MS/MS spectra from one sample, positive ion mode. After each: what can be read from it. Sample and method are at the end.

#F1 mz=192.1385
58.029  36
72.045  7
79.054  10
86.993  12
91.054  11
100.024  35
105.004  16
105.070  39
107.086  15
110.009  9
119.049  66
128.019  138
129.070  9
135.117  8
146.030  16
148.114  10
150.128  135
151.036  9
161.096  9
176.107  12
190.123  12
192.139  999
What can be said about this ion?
C12H18NO+; most likely C12H17NO as [M+H]+. No structure assigned. Eluted at 16.8 min.
Ranked candidates for C12H17NO [M+H]+: 0.06 3-methyl-3-azatetracyclo[5.4.1.02,6.08,11]dodecan-4-one, CN1C(=O)CC2C3CC(C4CCC34)C21; 0.04 N-(2,6-Diethylphenyl)acetamide, CCc1cccc(CC)c1NC(C)=O; 0.03 DEET, CCN(CC)C(=O)c1cccc(C)c1; 0.87 none of these
Annotated peaks: 58.029 C2H4NO+; 72.045 C3H6NO+; 79.054 C6H7+; 91.054 C7H7+; 105.070 C8H9+ (C4H9NO lost); 107.086 C8H11+ (C4H7NO lost); 119.049 C8H7O+ (C4H11N lost); 129.070 C10H9+ (C2H9NO lost); 135.117 C10H15+ (C2H3NO lost); 150.128 C10H16N+ (C2H2O lost); 161.096 C11H13O+ (CH5N lost); 176.107 C11H14NO+ (CH4 lost); 192.139 C12H18NO+ precursor

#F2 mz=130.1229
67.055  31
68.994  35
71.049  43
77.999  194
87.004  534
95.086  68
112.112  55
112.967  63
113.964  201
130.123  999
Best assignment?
C7H16NO+; most likely C7H15NO as [M+H]+. No structure assigned. Eluted at 16.9 min.

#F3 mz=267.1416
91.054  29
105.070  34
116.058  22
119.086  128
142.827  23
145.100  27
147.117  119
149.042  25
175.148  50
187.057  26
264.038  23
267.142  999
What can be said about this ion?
Ion formula probably C15H23O2S+. Eluted at 18.1 min.
Ranked candidates for C15H24O3S [M+H-H2O]+: 0.17 2,4,6-tri(propan-2-yl)benzenesulfonic acid, CC(C)c1cc(C(C)C)c(S(=O)(=O)O)c(C(C)C)c1; 0.83 none of these
Annotated peaks: 91.054 C7H7+; 105.070 C8H9+; 119.086 C9H11+; 147.117 C11H15+; 149.042 C9H9S+; 175.148 C13H19+ (C2H4O2S lost); 187.057 C12H11S+ (C3H12O2 lost); 267.142 C15H23O2S+ precursor

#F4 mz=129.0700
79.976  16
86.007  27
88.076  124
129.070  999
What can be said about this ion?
Ion formula probably C10H9+. A better scan would help confirm this. Eluted at 18.7 min.

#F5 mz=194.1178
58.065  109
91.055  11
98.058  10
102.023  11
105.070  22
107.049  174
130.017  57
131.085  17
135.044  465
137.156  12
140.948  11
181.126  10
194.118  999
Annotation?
C11H16NO2+; most likely C11H16NO2 as [M]+. No structure assigned. Eluted at 16.0 min.
Ranked candidates for C11H16NO2 [M]+: 0.51 (4-carboxyphenyl)methyl-trimethylazanium, C[N+](C)(C)Cc1ccc(C(=O)O)cc1; 0.06 (3-carboxyphenyl)methyl-trimethylazanium, C[N+](C)(C)Cc1cccc(C(=O)O)c1; 0.43 none of these
Annotated peaks: 58.065 C3H8N+; 105.070 C8H9+ (C3H7NO2 lost); 107.049 C7H7O+ (C4H9NO lost); 135.044 C8H7O2+ (C3H9N lost); 194.118 C11H16NO2+ precursor

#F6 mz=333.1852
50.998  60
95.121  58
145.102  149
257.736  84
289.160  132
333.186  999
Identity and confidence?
Ion formula probably C23H25O2+. Eluted at 18.1 min.
Annotated peaks: 145.102 C11H13+; 289.160 C21H21O+ (C2H4O lost); 333.186 C23H25O2+ precursor

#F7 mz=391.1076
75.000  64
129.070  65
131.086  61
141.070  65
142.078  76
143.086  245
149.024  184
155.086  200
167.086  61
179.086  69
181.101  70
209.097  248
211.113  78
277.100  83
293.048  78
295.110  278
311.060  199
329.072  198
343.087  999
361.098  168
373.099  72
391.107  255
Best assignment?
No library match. Candidate ion formulas, none certain: C17H19N4O5S+ 0.70. If right, neutral C17H18N4O5S, [M+H]+. Under C17H19N4O5S+: fragment formulas: 361.098 C16H17N4O4S+, 343.087 C16H15N4O3S+, 329.072 C15H13N4O3S+, 311.060 C15H11N4O2S+, 293.048 C14H13O5S+, 277.100 C14H17N2O2S+, 211.113 C15H15O+, 179.086 C14H11+, 155.086 C12H11+, 149.024 C8H5O3+, 143.086 C11H11+, 141.070 C11H9+, 131.086 C10H11+, 129.070 C10H9+. Mass differences fit CH2O to 361.098. Eluted at 16.9 min.

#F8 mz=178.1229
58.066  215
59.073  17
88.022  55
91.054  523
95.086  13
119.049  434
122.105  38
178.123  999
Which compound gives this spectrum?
Tentatively trimethyl(phenacyl)azanium, C[N+](C)(C)CC(=O)c1ccccc1 (C11H16NO, [M]+). Eluted at 18.6 min.
Ranked candidates for C11H16NO [M]+: 0.51 trimethyl(phenacyl)azanium, C[N+](C)(C)CC(=O)c1ccccc1; 0.49 none of these
Annotated peaks: 58.066 C3H8N+; 91.054 C7H7+ (C4H9NO lost); 119.049 C8H7O+ (C3H9N lost); 178.123 C11H16NO+ precursor

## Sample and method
Organism: Camellia sinensis
Acquired on: Thermo Q-Exactive Focus
Material: dark tea leaves
Data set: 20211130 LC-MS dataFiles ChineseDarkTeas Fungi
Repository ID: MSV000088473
